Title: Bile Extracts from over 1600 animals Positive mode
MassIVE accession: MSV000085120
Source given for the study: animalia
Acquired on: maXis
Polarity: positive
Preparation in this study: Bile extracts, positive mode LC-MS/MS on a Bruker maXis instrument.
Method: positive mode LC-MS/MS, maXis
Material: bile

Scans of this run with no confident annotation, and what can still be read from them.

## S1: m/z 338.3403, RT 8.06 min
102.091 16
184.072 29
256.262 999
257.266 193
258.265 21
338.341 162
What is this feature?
[M+H]+ of C22H43NO; a weak lead is N-cyclohexylhexadecanamide, CCCCCCCCCCCCCCCC(=O)NC1CCCCC1 or something close to it.
Structure candidates for C22H43NO [M+H]+, most likely first: 64% N-cyclohexylhexadecanamide, CCCCCCCCCCCCCCCC(=O)NC1CCCCC1; 36% something else

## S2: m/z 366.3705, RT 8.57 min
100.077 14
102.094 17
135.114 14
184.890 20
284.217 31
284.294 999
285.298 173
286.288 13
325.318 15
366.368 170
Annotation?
[M+H]+ of C24H47NO; a weak lead is N-cyclohexyloctadecanamide, CCCCCCCCCCCCCCCCCC(=O)NC1CCCCC1 or something close to it. This scan alone may not settle the call.
Structure candidates for C24H47NO [M+H]+, most likely first: 54% N-cyclohexyloctadecanamide, CCCCCCCCCCCCCCCCCC(=O)NC1CCCCC1; 46% something else

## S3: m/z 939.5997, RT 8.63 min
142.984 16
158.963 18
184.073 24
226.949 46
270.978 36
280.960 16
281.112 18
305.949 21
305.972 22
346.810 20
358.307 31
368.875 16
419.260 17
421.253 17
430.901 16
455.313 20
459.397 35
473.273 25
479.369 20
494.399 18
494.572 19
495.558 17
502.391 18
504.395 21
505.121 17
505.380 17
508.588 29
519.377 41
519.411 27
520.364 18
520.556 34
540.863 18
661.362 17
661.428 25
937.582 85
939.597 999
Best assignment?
Best ion formula, uncertain: C51H88O13P+. This scan alone may not settle the call.

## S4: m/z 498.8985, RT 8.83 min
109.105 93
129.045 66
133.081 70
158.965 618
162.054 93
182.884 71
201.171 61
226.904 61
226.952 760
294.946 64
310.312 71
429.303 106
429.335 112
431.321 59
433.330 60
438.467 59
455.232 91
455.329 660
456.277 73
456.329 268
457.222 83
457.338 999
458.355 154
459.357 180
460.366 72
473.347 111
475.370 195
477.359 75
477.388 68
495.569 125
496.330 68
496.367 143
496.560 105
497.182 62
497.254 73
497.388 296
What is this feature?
Likely inorganic or metal-containing ion. This scan alone may not settle the call.

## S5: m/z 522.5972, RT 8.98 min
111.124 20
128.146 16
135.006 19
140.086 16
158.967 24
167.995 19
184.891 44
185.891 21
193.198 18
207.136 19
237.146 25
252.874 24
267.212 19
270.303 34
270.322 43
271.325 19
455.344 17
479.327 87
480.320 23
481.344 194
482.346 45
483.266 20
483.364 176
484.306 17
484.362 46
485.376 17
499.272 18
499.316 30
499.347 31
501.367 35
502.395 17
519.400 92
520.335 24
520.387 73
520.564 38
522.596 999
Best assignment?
Best ion formula, uncertain: C36H76N+. This scan alone may not settle the call.

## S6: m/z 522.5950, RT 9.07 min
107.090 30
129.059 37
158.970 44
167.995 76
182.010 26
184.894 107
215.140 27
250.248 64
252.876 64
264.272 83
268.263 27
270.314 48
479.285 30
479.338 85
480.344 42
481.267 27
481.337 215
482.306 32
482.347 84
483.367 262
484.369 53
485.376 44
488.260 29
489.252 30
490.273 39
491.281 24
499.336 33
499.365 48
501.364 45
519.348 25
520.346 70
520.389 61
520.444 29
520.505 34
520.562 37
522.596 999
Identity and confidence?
The ion is C36H76N+. This scan alone may not settle the call.

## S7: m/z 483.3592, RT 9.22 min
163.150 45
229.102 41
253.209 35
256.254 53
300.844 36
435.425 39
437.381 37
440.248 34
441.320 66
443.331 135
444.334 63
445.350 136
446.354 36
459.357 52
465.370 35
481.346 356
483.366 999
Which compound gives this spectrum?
Ranked ion formulas (unconfirmed): C35H47O+, score 0.39.

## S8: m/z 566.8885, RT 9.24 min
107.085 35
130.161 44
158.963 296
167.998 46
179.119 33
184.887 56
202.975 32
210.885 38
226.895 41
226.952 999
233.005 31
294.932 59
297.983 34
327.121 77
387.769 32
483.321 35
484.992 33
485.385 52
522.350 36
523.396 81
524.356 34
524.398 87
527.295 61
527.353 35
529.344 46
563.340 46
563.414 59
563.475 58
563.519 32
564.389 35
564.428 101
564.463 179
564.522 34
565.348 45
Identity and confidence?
Likely inorganic or metal-containing ion. This scan alone may not settle the call.

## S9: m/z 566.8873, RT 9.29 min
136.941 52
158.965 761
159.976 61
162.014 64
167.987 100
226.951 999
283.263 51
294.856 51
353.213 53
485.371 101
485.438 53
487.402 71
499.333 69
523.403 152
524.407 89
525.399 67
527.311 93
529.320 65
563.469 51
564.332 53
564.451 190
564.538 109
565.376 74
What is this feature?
Likely inorganic or metal-containing ion.

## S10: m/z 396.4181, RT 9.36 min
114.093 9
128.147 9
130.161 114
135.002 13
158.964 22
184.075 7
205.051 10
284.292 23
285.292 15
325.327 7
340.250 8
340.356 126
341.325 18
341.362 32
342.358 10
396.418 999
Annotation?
Neutral losses: C4H8 to 340.356. The ion is C26H54NO+. This scan alone may not settle the call.

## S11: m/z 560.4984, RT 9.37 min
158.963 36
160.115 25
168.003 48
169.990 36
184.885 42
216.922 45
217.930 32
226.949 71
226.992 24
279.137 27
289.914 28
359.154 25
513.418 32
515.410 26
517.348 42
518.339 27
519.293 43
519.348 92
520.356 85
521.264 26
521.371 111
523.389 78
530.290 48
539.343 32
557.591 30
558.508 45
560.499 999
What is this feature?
Best ion formula, uncertain: C36H66NO3+. This scan alone may not settle the call.

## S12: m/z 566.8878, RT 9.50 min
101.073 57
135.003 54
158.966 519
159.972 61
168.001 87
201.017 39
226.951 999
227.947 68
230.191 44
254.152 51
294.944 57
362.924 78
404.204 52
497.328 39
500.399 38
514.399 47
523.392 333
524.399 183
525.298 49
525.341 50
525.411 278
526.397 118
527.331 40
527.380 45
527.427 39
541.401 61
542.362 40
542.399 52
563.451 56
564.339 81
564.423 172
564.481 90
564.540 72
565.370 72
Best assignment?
Likely inorganic or metal-containing ion. This scan alone may not settle the call.

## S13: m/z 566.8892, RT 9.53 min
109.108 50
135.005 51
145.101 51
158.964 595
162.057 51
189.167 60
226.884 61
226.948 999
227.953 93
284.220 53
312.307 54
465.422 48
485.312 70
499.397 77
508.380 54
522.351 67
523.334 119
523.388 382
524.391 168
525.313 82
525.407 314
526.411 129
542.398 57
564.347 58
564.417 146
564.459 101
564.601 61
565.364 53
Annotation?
Likely inorganic or metal-containing ion. This scan alone may not settle the call.

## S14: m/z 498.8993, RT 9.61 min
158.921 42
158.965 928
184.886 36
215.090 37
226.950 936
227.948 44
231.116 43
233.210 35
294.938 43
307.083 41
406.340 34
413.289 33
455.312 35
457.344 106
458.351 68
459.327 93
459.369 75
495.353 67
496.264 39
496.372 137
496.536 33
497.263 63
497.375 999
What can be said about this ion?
Likely inorganic or metal-containing ion.

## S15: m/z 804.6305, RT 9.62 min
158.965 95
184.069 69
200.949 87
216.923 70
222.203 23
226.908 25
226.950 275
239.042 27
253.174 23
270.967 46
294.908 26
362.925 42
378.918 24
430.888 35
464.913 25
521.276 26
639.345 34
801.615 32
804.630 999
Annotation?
The ion is C46H87NNaO8+. This ion alone may not settle the call.

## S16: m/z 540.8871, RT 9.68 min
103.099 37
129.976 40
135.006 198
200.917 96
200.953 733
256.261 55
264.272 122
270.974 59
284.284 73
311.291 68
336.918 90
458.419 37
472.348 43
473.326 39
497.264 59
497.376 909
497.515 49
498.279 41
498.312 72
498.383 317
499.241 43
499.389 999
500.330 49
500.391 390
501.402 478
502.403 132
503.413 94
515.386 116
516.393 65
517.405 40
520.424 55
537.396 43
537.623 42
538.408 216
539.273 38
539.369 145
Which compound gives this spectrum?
Likely inorganic or metal-containing ion. This scan alone may not settle the call.
